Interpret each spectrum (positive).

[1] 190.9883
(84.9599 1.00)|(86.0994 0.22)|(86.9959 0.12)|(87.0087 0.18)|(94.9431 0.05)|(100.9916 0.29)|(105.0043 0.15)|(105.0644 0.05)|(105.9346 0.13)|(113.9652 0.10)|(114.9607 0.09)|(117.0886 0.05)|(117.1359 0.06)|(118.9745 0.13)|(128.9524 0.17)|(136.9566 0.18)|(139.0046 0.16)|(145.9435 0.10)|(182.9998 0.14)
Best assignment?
Losses from the precursor: 3 H2O to 136.9566. By mass alone: 87.0087 C3H3O3+. RT = 28 s

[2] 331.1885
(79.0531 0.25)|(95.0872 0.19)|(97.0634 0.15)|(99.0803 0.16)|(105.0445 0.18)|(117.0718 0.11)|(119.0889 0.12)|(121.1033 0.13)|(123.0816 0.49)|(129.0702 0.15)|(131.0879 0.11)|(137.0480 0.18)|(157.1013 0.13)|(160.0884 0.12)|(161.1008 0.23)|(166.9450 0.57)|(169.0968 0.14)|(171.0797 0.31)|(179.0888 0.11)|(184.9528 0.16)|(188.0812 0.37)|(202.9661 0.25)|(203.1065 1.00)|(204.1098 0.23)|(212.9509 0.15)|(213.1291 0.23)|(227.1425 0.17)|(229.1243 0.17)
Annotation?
Composition C20H27O4+; not identified further. This scan alone may not settle the call. RT = 155 s

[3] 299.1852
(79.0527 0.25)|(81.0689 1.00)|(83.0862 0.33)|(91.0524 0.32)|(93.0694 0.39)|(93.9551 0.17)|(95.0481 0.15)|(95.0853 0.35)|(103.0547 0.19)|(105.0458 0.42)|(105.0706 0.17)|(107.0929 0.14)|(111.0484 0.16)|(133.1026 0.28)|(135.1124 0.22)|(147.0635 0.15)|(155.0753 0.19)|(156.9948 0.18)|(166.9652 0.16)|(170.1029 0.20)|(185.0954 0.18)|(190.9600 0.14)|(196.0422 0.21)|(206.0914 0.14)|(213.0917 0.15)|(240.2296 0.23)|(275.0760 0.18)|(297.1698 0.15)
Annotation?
Tentative composition C16H27O5+. Some main peaks are unassigned, so the spectrum may be mixed. RT = 157 s

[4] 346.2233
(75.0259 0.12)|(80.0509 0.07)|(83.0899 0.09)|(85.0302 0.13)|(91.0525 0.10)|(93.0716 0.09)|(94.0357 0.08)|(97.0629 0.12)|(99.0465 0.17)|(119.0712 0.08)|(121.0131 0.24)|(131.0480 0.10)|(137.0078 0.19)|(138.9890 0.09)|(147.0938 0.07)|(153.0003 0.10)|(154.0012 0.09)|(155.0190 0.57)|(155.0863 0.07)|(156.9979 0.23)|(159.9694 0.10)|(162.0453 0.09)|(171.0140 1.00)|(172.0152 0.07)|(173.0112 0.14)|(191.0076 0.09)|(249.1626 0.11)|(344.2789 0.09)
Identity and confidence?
Tentative composition C17H32NO6+. This spectrum alone may not be enough to confirm it. Some main peaks are unassigned, so the spectrum may be mixed. RT = 161 s

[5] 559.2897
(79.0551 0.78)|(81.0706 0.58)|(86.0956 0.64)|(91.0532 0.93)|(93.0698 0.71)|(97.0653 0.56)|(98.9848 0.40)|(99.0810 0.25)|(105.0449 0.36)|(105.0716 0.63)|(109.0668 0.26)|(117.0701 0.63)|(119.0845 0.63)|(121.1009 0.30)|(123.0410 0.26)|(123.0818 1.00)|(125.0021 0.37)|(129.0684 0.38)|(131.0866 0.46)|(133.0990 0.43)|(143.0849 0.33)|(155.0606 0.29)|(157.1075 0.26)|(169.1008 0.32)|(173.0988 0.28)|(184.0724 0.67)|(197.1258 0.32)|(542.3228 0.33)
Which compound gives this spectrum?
By mass alone: 169.1008 C13H13+, 143.0849 C11H11+, 131.0866 C10H11+, 121.1009 C9H13+, 117.0701 C9H9+, 99.0810 C6H11O+, 97.0653 C6H9O+, 93.0698 C7H9+, 86.0956 C5H12N+, 81.0706 C6H9+, 79.0551 C6H7+. RT = 161 s

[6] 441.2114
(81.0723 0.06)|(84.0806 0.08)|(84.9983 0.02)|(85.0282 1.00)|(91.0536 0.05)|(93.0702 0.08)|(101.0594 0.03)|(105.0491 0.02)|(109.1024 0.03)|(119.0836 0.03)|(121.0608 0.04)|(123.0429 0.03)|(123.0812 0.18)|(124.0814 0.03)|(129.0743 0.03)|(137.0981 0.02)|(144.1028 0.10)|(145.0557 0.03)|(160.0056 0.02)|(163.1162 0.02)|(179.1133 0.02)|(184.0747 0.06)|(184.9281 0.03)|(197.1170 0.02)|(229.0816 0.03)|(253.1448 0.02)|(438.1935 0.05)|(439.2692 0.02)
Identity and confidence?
By mass alone: 144.1028 C7H14NO2+, 123.0812 C8H11O+, 93.0702 C7H9+, 85.0282 C4H5O2+, 84.0806 C5H10N+. RT = 168 s

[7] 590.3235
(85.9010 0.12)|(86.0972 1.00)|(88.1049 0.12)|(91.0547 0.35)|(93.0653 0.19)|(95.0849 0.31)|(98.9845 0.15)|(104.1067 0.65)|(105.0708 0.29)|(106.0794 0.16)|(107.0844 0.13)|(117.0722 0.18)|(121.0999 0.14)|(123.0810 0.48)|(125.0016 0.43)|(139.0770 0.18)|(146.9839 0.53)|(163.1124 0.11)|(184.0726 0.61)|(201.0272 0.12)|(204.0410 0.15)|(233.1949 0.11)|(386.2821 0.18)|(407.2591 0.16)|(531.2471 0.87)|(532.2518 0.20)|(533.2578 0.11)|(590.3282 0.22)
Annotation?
A weak lead: LPC 22:6, C30H50NO7P, [M+Na]+. RT = 175 s.
Assigned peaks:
  m/z 590.3282 C30H50NNaO7P+ precursor
  m/z 531.2471 C27H41NaO7P+ loss of C3H9N
  m/z 407.2591 C27H35O3+
  m/z 163.1124 C11H15O+
  m/z 146.9839 C4H4O4P+
  m/z 123.0810 C8H11O+
  m/z 107.0844 C8H11+
  m/z 105.0708 C8H9+
  m/z 104.1067 C5H14NO+
  m/z 95.0849 C7H11+
  m/z 91.0547 C7H7+
  m/z 86.0972 C5H12N+

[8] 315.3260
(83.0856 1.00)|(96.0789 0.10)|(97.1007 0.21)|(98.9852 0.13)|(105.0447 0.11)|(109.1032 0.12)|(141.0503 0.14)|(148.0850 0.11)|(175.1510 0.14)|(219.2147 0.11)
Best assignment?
C20H43O2+; most likely C20H42O2 as [M+H]+. No structure assigned. This scan alone may not settle the call. RT = 234 s.
Assigned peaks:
  m/z 97.1007 C7H13+
  m/z 83.0856 C6H11+

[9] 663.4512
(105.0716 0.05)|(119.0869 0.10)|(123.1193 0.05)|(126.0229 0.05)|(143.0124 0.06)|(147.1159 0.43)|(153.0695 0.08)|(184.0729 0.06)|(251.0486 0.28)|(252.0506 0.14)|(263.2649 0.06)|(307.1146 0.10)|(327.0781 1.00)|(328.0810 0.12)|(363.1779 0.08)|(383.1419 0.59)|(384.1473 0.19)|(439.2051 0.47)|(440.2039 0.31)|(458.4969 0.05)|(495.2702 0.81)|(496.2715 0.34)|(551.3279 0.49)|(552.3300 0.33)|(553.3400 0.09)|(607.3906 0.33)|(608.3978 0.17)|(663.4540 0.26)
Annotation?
[M+H]+ of C42H63O4P, probably Tris(2,4-di-tert-butylphenyl)phosphate, CC(C)(C)c1ccc(OP(=O)(Oc2ccc(C(C)(C)C)cc2C(C)(C)C)Oc2ccc(C(C)(C)C)cc2C(C)(C)C)c(C(C)(C)C)c1. Class: Organic phosphoric acids and derivatives. RT = 454 s.
Candidates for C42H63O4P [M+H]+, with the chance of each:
  Tris(2,4-di-tert-butylphenyl)phosphate, CC(C)(C)c1ccc(OP(=O)(Oc2ccc(C(C)(C)C)cc2C(C)(C)C)Oc2ccc(C(C)(C)C)cc2C(C)(C)C)c(C(C)(C)C)c1: 80%
  something else: 20%
Assigned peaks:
  m/z 663.4540 C42H64O4P+ precursor
  m/z 608.3978 C38H57O4P+•
  m/z 607.3906 C38H56O4P+ loss of C4H8
  m/z 551.3279 C34H48O4P+
  m/z 439.2051 C26H32O4P+
  m/z 383.1419 C22H24O4P+
  m/z 153.0695 C12H9+
  m/z 147.1159 C11H15+

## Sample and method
Organism or sample type: Mus musculus
MS platform: maXis
Health: uninfected control
Material: heart tissue
Title: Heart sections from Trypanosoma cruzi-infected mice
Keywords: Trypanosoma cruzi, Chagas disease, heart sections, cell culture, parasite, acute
